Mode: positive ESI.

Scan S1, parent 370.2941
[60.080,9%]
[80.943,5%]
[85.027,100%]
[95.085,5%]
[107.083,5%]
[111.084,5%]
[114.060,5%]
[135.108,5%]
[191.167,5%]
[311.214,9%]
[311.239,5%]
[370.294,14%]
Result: Likely formula C21H40NO4 ([M]+, ion C21H40NO4+). Likely class: Fatty Acyls. Elutes at 2.8 min.
Assigned peaks: 370.294 C21H40NO4+ (precursor); 95.085 C7H11+; 85.027 C4H5O2+; 60.080 C3H10N+

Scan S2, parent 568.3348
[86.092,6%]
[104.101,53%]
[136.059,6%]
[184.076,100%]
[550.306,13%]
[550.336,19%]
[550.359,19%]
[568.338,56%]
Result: Tentatively the lipid LPC 22:6 (C30H50NO7P, [M+H]+). This scan alone may not settle the call. Elutes at 2.8 min.
Assigned peaks: 568.338 C30H51NO7P+ (precursor); 184.076 C12H10NO+; 136.059 C4H10NO4+

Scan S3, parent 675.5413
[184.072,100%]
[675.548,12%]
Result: Ion formula C37H76N2O6P+; adduct and structure open. This scan alone may not settle the call. Elutes at 2.8 min.
Assigned peaks: 675.548 C37H76N2O6P+ (precursor); 184.072 C5H15NO4P+

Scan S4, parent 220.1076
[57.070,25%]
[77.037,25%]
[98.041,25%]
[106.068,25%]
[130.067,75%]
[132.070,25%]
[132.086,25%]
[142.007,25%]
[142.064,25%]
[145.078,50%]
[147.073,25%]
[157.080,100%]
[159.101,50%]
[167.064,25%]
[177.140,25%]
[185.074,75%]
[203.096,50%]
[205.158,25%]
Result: Ion formula probably C11H14N3O2+. This spectrum alone may not be enough to confirm it. Much of the strong signal is not assigned to this ion. Elutes at 2.9 min.

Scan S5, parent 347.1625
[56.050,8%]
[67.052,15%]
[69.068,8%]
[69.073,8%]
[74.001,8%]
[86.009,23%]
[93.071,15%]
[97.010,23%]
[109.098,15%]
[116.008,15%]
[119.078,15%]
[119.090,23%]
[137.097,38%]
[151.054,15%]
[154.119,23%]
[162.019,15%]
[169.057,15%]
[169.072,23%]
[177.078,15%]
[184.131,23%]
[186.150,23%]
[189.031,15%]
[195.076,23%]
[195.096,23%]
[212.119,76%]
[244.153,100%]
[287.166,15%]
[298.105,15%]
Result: Low-mass fragments fit 137.097 C9H13O+, 93.071 C7H9+, 56.050 C3H6N+. Formula: undetermined. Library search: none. Elutes at 2.9 min.

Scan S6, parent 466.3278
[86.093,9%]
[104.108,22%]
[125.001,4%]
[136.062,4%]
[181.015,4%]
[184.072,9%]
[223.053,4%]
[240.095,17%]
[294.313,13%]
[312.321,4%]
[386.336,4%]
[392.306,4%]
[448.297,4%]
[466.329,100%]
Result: Ion formula probably C23H49NO6P+. Elutes at 2.9 min.

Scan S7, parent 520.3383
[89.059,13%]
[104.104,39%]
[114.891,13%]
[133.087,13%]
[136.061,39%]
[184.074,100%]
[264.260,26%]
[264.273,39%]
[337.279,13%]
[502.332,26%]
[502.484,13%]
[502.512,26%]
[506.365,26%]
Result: Ion formula C26H51NO7P+; adduct and structure open. Elutes at 2.9 min.

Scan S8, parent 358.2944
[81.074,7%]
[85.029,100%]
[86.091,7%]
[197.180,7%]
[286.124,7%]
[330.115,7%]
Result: Ion formula C20H40NO4+; adduct and structure open. Likely class: Fatty Acyls. This scan alone may not settle the call. Elutes at 2.9 min.
Assigned peaks: 85.029 C4H5O2+

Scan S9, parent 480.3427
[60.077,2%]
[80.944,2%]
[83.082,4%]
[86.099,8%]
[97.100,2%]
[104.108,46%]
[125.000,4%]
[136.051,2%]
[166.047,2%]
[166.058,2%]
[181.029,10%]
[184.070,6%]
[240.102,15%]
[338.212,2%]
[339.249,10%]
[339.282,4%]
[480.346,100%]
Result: Ion formula probably C24H51NO6P+. This scan alone may not settle the call. Elutes at 2.9 min.

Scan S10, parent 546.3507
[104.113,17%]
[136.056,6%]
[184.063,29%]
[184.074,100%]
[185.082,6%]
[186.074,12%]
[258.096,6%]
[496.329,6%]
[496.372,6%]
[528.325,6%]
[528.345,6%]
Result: Tentatively the lipid LPC 20:3 (C28H52NO7P, [M+H]+). This scan alone may not settle the call. Elutes at 2.9 min.
Assigned peaks: 528.345 C28H51NO6P+ loss of H2O; 185.082 C9H13O4+

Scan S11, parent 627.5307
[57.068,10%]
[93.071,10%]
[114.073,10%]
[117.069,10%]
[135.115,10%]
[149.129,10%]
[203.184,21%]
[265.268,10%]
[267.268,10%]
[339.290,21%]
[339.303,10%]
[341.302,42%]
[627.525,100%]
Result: Low-mass fragments fit 93.071 C7H9+, 57.068 C4H9+. Formula: undetermined. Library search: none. Elutes at 2.9 min.

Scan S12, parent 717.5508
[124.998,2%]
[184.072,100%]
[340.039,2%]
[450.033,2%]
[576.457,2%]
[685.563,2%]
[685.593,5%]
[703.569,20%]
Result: Likely the lipid SM 34:2;O3 (C39H77N2O7P, [M+H]+). The spectrum may be mixed. Elutes at 2.9 min.
Assigned peaks: 184.072 C5H15NO4P+

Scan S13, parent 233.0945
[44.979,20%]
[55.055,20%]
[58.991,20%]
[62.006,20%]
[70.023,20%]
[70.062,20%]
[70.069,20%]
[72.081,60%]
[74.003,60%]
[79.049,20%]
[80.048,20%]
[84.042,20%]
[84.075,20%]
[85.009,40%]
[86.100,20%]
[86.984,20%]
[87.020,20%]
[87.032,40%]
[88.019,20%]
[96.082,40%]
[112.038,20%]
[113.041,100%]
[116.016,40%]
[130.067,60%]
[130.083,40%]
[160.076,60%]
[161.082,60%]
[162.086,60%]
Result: Ion formula probably C9H17N2O3S+. This spectrum alone may not be enough to confirm it. Elutes at 2.9 min.
Assigned peaks: 130.067 C6H12NS+; 116.016 C4H6NOS+; 113.041 C6H9S+; 112.038 C5H6NO2+; 85.009 C4H5S+; 80.048 C5H6N+; 72.081 C4H10N+; 62.006 CH4NS+; 55.055 C4H7+; 44.979 CHS+

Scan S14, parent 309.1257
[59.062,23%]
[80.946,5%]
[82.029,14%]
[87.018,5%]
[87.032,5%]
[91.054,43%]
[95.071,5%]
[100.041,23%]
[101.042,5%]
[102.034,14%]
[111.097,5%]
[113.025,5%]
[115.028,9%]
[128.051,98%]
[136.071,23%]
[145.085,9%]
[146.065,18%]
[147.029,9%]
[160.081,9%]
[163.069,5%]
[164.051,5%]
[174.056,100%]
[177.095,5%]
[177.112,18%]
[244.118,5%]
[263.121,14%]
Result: [M+H]+ of C15H20N2O3S, probably benzylpenilloic acid, CC1(C)SC(CNC(=O)Cc2ccccc2)NC1C(=O)O. Likely class: Carboxylic acids and derivatives. Elutes at 2.9 min.
Ranked candidates for C15H20N2O3S [M+H]+: 75% benzylpenilloic acid, CC1(C)SC(CNC(=O)Cc2ccccc2)NC1C(=O)O; 25% not listed
Assigned peaks: 263.121 C14H19N2OS+ loss of CH2O2; 177.095 C8H17O2S+; 174.056 C7H12NO2S+ from *CC1NC(C(=O)O)C(C)(C)S1; 145.085 C7H13O3+; 128.051 C9H6N+; 102.034 C7H4N+; 91.054 C7H7+ benzyl/tropylium; 87.018 C2H3N2O2+; 82.029 C4H4NO+

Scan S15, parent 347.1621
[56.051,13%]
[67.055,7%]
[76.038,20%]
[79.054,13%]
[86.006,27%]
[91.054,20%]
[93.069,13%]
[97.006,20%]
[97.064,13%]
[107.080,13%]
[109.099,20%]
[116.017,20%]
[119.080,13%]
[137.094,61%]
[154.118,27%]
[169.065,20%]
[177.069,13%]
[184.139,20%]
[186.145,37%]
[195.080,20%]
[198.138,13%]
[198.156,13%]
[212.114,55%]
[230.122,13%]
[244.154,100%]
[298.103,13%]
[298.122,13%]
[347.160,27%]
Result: Low-mass fragments fit 107.080 C3H11N2O2+, 79.054 C6H7+, 76.038 C2H6NO2+, 67.055 C5H7+. Formula: undetermined. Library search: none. Elutes at 2.9 min.

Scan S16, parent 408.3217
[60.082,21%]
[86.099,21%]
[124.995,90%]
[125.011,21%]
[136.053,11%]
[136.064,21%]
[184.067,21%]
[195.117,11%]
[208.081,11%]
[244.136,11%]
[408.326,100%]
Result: Ion formula C21H47NO4P+; adduct and structure open. Elutes at 2.9 min.

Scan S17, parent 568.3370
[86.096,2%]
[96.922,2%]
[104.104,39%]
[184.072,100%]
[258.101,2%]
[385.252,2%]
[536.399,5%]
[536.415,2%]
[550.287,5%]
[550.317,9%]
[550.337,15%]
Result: Tentatively the lipid LPC 22:6 (C30H50NO7P, [M+H]+). This scan alone may not settle the call. Elutes at 2.9 min.
Assigned peaks: 184.072 C5H15NO4P+

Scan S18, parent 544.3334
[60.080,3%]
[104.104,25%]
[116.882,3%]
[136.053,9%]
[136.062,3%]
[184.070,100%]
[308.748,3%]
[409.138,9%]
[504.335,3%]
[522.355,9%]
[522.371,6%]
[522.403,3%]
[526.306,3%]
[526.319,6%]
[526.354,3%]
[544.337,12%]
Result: Ion formula C28H51NO7P+; adduct and structure open. This scan alone may not settle the call. Elutes at 2.9 min.

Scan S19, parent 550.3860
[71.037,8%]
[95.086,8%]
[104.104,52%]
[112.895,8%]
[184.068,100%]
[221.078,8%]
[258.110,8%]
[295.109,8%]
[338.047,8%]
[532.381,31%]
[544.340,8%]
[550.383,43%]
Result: Ion formula C28H57NO7P+; adduct and structure open. This scan alone may not settle the call. Elutes at 2.9 min.

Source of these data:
Organism: Homo sapiens
Mass spectrometer: ABI Sciex 6600 TripleTOF
Run details: genotype: wild type; material: Cultured cells; strain: PLC/PRF/5 (PLC) hepatocellular carcinoma cell line; chromatography: HILIC; ACQUITY UPLC BEH Amide (100 x 2.1mm,1.7um)
Data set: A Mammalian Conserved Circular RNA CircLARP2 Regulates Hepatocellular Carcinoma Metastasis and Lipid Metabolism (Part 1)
